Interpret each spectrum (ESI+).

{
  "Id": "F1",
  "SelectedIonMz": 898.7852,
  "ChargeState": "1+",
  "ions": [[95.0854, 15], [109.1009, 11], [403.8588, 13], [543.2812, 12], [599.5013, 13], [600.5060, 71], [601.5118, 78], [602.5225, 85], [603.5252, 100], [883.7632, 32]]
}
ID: Ion formula C57H104NO6+; adduct and structure open. Eluted at 824 s.

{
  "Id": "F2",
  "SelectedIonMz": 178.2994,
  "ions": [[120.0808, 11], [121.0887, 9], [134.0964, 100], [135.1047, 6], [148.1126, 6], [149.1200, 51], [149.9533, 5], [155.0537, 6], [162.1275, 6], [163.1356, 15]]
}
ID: Unknown. Eluted at 822 s.

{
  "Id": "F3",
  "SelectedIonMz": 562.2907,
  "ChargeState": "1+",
  "ions": [[104.0528, 11, "C4H10NS+"], [130.0863, 5, "C6H12NO2+"], [141.0660, 2], [185.0922, 6, "C8H13N2O3+"], [203.1027, 4, "C8H15N2O4+"], [229.1549, 100, "C11H21N2O3+"], [316.1336, 7], [333.9603, 2], [360.1962, 17], [562.2917, 6, "precursor"]]
}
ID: Likely formula C24H43N5O8S ([M+H]+, ion C24H44N5O8S+). Eluted at 817 s.

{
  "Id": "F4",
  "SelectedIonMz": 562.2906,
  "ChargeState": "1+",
  "ions": [[83.0451, 3], [104.0528, 10, "C4H10NS+"], [130.0866, 5, "C6H12NO2+"], [141.0659, 2], [185.0925, 10, "C8H13N2O3+"], [203.1024, 4], [229.1549, 100, "C11H21N2O3+"], [296.6998, 3], [316.1330, 6, "C13H22N3O4S+"], [360.1961, 15]]
}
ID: Likely formula C24H43N5O8S ([M+H]+, ion C24H44N5O8S+). Eluted at 807 s.

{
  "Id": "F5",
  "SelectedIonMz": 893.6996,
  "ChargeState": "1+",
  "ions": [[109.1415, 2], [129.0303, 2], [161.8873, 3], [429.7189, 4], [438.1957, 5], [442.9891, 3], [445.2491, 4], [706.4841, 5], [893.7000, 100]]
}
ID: Ion formula C55H98KO6+; adduct and structure open. Another ion of the same compound would help confirm this. Eluted at 800 s.

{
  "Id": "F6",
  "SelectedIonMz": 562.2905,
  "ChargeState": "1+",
  "ions": [[104.0527, 11, "C4H10NS+"], [130.0863, 4], [141.0659, 3], [185.0924, 9, "C8H13N2O3+"], [201.1061, 3], [203.1027, 4], [229.1548, 100, "C11H21N2O3+"], [316.1331, 5, "C13H22N3O4S+"], [360.1960, 17], [562.2905, 5, "precursor"]]
}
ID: Likely formula C24H43N5O8S ([M+H]+, ion C24H44N5O8S+). Eluted at 824 s.

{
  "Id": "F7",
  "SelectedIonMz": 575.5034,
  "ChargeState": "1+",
  "ions": [[79.0540, 4, "C6H7+"], [81.0697, 9, "C6H9+"], [83.0854, 4, "C6H11+"], [95.0854, 13, "C7H11+"], [97.1011, 4, "C7H13+"], [109.1010, 4, "C8H13+"], [121.1013, 3, "C9H13+"], [123.1166, 3, "C9H15+"], [263.2363, 3, "C18H31O+"], [575.5040, 100, "precursor"]]
}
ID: Tentative composition C37H67O4+. The call may need more than this one scan. Eluted at 819 s.

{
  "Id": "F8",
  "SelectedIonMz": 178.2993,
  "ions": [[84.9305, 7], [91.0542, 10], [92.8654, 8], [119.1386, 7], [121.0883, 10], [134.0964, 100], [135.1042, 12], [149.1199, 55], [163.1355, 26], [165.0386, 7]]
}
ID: No annotation. Eluted at 818 s.

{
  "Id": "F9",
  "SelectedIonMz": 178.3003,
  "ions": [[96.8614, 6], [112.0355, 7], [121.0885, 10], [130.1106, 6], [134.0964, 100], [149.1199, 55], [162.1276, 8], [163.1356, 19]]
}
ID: No confident match or formula. Eluted at 828 s.

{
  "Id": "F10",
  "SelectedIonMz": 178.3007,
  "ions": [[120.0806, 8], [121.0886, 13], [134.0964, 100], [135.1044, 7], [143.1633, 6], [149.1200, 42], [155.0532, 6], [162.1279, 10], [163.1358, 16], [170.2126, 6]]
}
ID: Not annotated. Eluted at 825 s.

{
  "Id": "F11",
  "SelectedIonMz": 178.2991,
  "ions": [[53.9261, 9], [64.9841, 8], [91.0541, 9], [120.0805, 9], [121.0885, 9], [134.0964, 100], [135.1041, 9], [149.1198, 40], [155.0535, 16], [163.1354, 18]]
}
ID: No confident match or formula. Eluted at 809 s.

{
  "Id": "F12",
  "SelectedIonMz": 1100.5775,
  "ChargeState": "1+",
  "ions": [[183.1492, 10, "C10H19N2O+"], [230.1131, 12, "C9H16N3O4+"], [250.0171, 8], [337.2234, 41, "C17H29N4O3+"], [365.2184, 21], [577.2991, 9], [594.3245, 41], [838.4492, 15], [871.4714, 18], [1100.5752, 100, "precursor"]]
}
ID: Ion formula C55H78N11O13+; adduct and structure open. Class: Carboxylic acids and derivatives. Eluted at 819 s.

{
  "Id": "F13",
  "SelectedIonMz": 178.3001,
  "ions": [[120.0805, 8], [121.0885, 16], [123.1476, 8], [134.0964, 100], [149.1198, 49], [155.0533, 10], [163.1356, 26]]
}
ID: Unknown. Eluted at 813 s.

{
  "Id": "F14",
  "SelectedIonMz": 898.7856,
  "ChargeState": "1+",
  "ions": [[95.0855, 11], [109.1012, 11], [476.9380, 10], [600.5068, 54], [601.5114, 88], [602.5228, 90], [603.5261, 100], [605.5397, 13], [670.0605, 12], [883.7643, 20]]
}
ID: Ion formula C57H104NO6+; adduct and structure open. Eluted at 821 s.

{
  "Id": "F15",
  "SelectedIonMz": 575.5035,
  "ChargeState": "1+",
  "ions": [[81.0698, 12, "C6H9+"], [83.0854, 4, "C6H11+"], [93.0698, 3, "C7H9+"], [95.0854, 16, "C7H11+"], [107.0857, 3, "C8H11+"], [109.1015, 4, "C8H13+"], [121.1008, 3, "C9H13+"], [123.1167, 4, "C9H15+"], [525.6866, 4], [575.5043, 100, "precursor"]]
}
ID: Tentative composition C37H67O4+. Eluted at 804 s.

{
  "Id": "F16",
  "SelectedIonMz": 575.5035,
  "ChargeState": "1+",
  "ions": [[81.0697, 12, "C6H9+"], [83.0853, 4, "C6H11+"], [85.1012, 3, "C6H13+"], [93.0699, 3, "C7H9+"], [95.0854, 12, "C7H11+"], [109.1011, 5, "C8H13+"], [123.1168, 2, "C9H15+"], [239.2371, 3, "C16H31O+"], [263.2371, 3, "C18H31O+"], [575.5040, 100, "precursor"]]
}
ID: Tentative composition C37H67O4+. A better scan would help confirm this. Eluted at 815 s.

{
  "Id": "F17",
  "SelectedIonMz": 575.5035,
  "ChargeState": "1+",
  "ions": [[81.0698, 10, "C6H9+"], [83.0855, 4, "C6H11+"], [93.0697, 5, "C7H9+"], [95.0855, 13, "C7H11+"], [109.1014, 5, "C8H13+"], [137.1726, 3], [240.8798, 3], [500.1204, 4], [540.4528, 3], [575.5044, 100, "precursor"]]
}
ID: Tentative composition C37H67O4+. Eluted at 800 s.

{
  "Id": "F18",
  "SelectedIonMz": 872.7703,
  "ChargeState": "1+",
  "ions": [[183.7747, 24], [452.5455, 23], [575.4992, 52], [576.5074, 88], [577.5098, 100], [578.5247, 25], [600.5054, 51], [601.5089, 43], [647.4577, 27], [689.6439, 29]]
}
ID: Ion formula C55H102NO6+; adduct and structure open. Eluted at 798 s.

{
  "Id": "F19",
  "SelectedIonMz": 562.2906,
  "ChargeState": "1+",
  "ions": [[73.8902, 3], [104.0529, 13, "C4H10NS+"], [130.0863, 4, "C6H12NO2+"], [175.1082, 3], [185.0925, 9, "C8H13N2O3+"], [203.1032, 6, "C8H15N2O4+"], [229.1550, 100, "C11H21N2O3+"], [316.1340, 5], [360.1963, 12], [562.2922, 4, "precursor"]]
}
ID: Likely formula C24H43N5O8S ([M+H]+, ion C24H44N5O8S+). Eluted at 804 s.

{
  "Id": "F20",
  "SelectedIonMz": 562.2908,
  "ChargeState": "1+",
  "ions": [[104.0528, 10, "C4H10NS+"], [130.0864, 3], [185.0923, 8, "C8H13N2O3+"], [209.0826, 2], [229.1550, 100, "C11H21N2O3+"], [316.1334, 6], [330.0301, 2], [360.1961, 13], [503.1735, 2], [562.2908, 4, "precursor"]]
}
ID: Likely formula C24H43N5O8S ([M+H]+, ion C24H44N5O8S+). A better scan would help confirm this. Eluted at 811 s.

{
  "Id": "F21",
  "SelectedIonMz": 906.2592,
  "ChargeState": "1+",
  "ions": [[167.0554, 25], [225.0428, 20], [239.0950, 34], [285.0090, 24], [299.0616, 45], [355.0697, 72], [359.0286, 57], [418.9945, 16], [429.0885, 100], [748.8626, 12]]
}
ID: Likely siloxane background ion. Eluted at 827 s.

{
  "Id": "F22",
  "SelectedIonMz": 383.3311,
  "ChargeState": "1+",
  "ions": [[64.0856, 3], [69.0446, 10], [79.0541, 3, "C6H7+"], [81.0698, 14, "C6H9+"], [93.0699, 4, "C7H9+"], [107.0490, 4, "C7H7O+"], [134.1747, 3], [383.3315, 100, "precursor"]]
}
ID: Likely formula C27H42O ([M+H]+, ion C27H43O+). Class: Steroids and steroid derivatives. A better scan would help confirm this. Eluted at 802 s.
Ranked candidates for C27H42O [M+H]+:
- 0.25 3,5-cholestadien-7-one, CC(C)CCCC(C)C1CCC2C3C(=O)C=C4C=CCCC4(C)C3CCC12C
- 0.14 CC(C)CCCC(C)C1CCC2C3=CC=C4CC(=O)CCC4(C)C3CCC21C
- 0.61 none of these

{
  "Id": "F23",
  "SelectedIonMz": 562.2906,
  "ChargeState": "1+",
  "ions": [[104.0528, 9, "C4H10NS+"], [130.0862, 4], [141.0659, 3], [175.1079, 3], [185.0924, 9, "C8H13N2O3+"], [203.1030, 5, "C8H15N2O4+"], [229.1550, 100, "C11H21N2O3+"], [316.1332, 8], [360.1963, 16], [562.2921, 3, "precursor"]]
}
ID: Likely formula C24H43N5O8S ([M+H]+, ion C24H44N5O8S+). Eluted at 821 s.

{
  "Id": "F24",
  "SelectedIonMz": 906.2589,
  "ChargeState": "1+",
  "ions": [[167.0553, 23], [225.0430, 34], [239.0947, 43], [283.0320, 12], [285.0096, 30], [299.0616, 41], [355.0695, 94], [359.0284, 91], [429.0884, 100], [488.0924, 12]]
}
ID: Likely siloxane background ion. Eluted at 823 s.

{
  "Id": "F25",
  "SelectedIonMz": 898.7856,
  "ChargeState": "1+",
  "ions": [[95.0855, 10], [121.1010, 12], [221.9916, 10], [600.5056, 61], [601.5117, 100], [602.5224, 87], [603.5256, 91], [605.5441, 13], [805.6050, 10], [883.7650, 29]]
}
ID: Ion formula C57H104NO6+; adduct and structure open. Eluted at 818 s.

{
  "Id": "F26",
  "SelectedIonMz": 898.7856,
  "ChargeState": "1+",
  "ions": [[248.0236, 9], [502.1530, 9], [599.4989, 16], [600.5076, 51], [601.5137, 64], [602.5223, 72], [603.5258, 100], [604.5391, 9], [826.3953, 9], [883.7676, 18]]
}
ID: Ion formula C57H104NO6+; adduct and structure open. Eluted at 810 s.

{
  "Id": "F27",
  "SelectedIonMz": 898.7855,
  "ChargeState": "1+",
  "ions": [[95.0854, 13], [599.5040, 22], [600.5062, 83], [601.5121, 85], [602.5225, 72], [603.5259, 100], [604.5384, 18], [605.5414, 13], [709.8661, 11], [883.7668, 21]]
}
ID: Ion formula C57H104NO6+; adduct and structure open. Eluted at 814 s.

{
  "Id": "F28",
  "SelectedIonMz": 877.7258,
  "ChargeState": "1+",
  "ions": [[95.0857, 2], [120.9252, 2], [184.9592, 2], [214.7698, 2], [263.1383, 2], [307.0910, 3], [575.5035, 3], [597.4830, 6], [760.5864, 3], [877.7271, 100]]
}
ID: Tentative composition C55H98NaO6+. Eluted at 798 s.

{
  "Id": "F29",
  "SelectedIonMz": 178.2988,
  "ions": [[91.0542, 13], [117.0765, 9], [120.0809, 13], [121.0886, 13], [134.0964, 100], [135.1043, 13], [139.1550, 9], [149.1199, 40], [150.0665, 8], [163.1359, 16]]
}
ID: Unknown. Eluted at 815 s.

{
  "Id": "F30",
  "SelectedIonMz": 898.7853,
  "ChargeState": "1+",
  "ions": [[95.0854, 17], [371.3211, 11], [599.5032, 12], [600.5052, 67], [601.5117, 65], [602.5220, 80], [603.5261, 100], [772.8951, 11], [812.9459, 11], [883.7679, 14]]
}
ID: Ion formula C57H104NO6+; adduct and structure open. Eluted at 829 s.

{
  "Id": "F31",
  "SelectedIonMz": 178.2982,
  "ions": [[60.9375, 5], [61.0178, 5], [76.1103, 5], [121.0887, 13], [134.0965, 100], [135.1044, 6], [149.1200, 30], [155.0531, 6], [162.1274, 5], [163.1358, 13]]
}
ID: No annotation. Eluted at 823 s.

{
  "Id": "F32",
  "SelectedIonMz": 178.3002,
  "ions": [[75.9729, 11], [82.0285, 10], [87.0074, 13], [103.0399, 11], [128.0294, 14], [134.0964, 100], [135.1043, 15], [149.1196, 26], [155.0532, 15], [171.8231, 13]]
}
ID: No confident match or formula. Eluted at 802 s.

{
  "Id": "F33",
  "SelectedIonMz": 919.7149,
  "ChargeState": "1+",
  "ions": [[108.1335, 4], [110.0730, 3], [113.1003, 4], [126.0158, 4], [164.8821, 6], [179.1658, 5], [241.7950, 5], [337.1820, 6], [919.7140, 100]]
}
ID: Ion formula C57H100KO6+; adduct and structure open. Another ion of the same compound would help confirm this. Eluted at 798 s.

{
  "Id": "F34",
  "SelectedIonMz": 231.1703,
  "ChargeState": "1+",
  "ions": [[55.0542, 9, "C4H7+"], [56.0125, 2], [67.0846, 2], [69.0697, 9, "C5H9+"], [72.0806, 42, "C4H10N+"], [84.0806, 4, "C5H10N+"], [86.0963, 100, "C5H12N+"], [130.8823, 2], [145.0647, 2], [231.1704, 4, "precursor"]]
}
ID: Tentatively H-Ile-Val-OH, CCC(C)C(N)C(=O)NC(C(=O)O)C(C)C or a related isomer (C11H22N2O3, [M+H]+). Class: Carboxylic acids and derivatives. Eluted at 800 s.
Ranked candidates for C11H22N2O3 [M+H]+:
- 0.29 H-Ile-Val-OH, CCC(C)C(N)C(=O)NC(C(=O)O)C(C)C
- 0.06 Leucylvaline, CC(C)CC(N)C(=O)NC(C(=O)O)C(C)C
- 0.65 none of these

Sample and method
MS platform: Orbitrap Fusion Lumos
Study design: Bifidobacterium longum was grown for 8 hours with or without a bile salt hydrolase inhibitor (GR-7) and with cholic acid and deoxycholic acid. The study examines how inhibiting bile salt hydrolase changes the metabolome, with media and blank controls.
Preparation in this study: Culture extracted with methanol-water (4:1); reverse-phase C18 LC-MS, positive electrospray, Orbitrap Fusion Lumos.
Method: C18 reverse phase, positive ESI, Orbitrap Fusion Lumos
Material: culture
Extract: methanol-water (4:1)
Run type: medium control
Treatment: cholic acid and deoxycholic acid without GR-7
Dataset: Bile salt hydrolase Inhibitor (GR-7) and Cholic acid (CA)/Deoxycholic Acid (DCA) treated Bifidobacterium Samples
Keywords: Bifidobacterium, Bile Acids, GR-7
MassIVE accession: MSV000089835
